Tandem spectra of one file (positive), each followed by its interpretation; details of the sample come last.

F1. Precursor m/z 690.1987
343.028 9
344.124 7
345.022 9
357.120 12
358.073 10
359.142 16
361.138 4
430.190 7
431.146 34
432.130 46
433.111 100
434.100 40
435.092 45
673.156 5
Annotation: Formula candidates: C36H34N3NaO8P+ (score 0.27, explains 97%). Observed at 21.6 min.

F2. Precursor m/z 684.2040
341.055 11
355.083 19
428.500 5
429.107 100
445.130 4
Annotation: Reads as siloxane background ion. A better scan would help confirm this. (p = 0.93). Observed at 21.8 min.

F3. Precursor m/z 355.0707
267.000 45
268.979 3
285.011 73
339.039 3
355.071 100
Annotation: Reads as siloxane background ion. (p = 0.95). Observed at 21.6 min.

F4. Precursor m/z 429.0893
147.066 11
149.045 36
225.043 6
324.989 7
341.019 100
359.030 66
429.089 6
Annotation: Reads as siloxane background ion. (p = 0.95). Observed at 21.7 min.

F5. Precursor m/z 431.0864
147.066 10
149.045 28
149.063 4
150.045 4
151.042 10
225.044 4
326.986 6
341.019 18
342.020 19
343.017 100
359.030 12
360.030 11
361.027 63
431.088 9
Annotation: Reads as metal adduct ion. (p = 0.54). Observed at 21.6 min.

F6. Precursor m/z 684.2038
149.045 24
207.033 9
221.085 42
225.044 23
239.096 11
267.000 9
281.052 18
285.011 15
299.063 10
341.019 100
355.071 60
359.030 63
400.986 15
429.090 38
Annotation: Small ions: 149.045 C5H9O5+. Observed at 21.6 min.

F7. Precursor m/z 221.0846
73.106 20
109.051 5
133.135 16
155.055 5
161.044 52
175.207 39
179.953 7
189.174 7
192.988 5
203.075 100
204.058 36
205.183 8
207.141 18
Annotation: Losses from the precursor: NH3 to 204.058, H2O to 203.075. Observed at 21.7 min.

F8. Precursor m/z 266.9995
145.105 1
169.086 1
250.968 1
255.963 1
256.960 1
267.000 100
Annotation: Reads as inorganic or metal-containing ion. (p = 0.65). Observed at 21.7 min.

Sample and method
Mass spectrometer: LTQ Velos ETD
Sample metadata: method: lipidomics LC-MS/MS positive mode; run type: pooled QC
Project: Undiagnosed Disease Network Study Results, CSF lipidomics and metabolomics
